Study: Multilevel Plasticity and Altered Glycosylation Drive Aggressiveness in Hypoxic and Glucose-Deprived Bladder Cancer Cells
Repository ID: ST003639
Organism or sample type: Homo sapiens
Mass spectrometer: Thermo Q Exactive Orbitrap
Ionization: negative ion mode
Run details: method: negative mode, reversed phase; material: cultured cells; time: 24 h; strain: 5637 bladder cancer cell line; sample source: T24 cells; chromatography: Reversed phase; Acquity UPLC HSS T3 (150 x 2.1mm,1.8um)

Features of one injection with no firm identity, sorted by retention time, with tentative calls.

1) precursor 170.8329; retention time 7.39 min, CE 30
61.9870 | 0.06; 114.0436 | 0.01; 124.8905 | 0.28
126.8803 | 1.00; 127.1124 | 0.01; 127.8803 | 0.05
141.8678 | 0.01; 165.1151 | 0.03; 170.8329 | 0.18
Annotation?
Likely inorganic or metal-containing ion. Confidence 0.80. The spectrum may be mixed.

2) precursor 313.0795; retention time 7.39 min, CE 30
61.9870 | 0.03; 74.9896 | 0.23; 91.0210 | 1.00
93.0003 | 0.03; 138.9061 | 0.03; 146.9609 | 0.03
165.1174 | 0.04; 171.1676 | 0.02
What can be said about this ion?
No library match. Candidate ion formulas, none certain: C12H17N4O2S2-, score 0.16.

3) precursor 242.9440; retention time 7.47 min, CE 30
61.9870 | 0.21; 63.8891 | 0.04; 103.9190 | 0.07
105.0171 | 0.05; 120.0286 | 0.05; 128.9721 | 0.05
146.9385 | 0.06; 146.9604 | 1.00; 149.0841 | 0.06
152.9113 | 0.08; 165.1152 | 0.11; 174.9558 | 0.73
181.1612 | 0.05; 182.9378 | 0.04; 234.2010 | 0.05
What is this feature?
Likely inorganic or metal-containing ion. A better scan would help confirm this. Confidence 0.78.

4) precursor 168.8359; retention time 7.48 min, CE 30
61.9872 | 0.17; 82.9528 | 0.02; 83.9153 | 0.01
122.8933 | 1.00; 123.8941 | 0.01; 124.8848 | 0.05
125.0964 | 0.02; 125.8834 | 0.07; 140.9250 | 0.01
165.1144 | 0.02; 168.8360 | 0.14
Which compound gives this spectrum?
Likely inorganic or metal-containing ion. Confidence 0.80. The spectrum may be mixed.

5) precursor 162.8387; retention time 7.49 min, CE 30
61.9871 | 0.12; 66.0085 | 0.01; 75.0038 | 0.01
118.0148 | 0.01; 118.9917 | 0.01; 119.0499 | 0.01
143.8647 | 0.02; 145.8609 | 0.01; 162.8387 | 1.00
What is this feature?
Likely inorganic or metal-containing ion. Confidence 0.80.

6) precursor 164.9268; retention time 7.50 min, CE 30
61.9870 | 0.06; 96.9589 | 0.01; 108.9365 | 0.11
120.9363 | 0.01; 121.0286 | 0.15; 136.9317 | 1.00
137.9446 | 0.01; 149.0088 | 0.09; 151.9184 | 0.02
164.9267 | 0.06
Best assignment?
Likely inorganic or metal-containing ion. Confidence 0.80. The spectrum may be mixed.

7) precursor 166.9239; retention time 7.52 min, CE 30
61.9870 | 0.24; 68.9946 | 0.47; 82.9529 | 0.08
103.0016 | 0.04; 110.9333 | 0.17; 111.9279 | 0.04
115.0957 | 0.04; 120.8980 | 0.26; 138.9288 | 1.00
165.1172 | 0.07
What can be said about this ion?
Likely inorganic or metal-containing ion. Confidence 0.80.

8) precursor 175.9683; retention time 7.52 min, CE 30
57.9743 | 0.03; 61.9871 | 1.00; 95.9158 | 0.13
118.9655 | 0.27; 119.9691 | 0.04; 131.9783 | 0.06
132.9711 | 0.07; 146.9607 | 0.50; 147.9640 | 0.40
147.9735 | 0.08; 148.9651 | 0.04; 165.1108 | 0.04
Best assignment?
Likely inorganic or metal-containing ion. Confidence 0.80. The spectrum may be mixed.

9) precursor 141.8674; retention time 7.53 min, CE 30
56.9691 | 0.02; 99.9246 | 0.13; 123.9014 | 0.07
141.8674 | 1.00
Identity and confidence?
Likely inorganic or metal-containing ion. A better scan would help confirm this. Confidence 0.78.

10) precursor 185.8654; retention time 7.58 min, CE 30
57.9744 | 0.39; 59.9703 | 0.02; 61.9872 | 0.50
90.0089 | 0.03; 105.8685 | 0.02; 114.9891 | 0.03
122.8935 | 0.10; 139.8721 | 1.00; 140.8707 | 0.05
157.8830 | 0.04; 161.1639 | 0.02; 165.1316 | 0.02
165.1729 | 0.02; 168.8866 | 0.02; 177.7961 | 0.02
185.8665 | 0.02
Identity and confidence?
Likely inorganic or metal-containing ion. Confidence 0.80.

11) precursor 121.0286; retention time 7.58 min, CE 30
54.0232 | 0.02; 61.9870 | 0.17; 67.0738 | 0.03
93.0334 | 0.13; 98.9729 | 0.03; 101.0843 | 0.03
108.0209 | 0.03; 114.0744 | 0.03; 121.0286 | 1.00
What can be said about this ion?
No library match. No formula scored well. Neutral losses: CO to 93.0334.

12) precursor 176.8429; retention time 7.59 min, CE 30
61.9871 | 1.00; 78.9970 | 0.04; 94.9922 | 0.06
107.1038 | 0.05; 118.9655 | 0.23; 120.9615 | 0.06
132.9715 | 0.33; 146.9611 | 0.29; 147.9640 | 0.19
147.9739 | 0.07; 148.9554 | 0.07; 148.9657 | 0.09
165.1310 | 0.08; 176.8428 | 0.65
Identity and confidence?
Likely inorganic or metal-containing ion. Confidence 0.80.

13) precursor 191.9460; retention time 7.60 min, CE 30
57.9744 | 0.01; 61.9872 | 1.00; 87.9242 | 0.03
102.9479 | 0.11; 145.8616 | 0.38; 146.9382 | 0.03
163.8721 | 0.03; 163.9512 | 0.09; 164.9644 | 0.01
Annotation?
Likely inorganic or metal-containing ion. Confidence 0.80.

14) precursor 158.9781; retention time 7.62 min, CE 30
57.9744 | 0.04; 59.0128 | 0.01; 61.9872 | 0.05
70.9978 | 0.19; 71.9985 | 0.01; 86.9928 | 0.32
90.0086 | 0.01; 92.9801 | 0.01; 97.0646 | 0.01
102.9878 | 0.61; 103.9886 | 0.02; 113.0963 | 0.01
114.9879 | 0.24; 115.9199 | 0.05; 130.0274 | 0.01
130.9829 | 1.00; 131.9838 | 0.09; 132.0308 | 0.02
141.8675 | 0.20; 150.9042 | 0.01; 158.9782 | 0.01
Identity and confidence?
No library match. No formula scored well. Neutral losses: CO to 130.9829, CO2 to 114.9879.

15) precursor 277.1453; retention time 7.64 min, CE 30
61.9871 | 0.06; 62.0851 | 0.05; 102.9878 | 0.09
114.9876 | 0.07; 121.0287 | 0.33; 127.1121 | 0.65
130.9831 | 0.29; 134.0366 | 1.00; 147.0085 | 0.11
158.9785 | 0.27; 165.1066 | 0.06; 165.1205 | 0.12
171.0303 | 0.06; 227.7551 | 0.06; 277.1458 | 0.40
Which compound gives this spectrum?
Ion C16H21O4-, likely [M-H]- of C16H22O4; structure open.

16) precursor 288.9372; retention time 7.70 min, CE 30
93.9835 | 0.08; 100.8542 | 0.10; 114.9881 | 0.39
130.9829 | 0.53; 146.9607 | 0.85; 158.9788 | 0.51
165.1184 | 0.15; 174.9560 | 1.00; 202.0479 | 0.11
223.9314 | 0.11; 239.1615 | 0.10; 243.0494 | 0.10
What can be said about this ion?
Likely inorganic or metal-containing ion. Confidence 0.80.

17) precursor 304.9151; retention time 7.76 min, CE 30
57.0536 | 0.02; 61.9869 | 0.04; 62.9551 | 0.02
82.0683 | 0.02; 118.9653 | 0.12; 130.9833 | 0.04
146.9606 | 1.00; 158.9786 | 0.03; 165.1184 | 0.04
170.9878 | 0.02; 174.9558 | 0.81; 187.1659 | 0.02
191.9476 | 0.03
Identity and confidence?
Likely inorganic or metal-containing ion. Confidence 0.80.

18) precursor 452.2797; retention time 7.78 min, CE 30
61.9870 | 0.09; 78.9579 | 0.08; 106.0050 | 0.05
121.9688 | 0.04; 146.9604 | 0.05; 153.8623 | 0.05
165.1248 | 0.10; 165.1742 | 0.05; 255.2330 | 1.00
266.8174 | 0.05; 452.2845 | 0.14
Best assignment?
Probably LPE 16:0, C21H44NO7P, as [M-H]-. A better scan would help confirm this. Confidence 0.72.

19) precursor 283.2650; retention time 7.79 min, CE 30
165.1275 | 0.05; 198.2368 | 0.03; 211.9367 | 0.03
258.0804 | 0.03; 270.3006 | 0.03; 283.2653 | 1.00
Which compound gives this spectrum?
Tentative composition C18H35O2-.
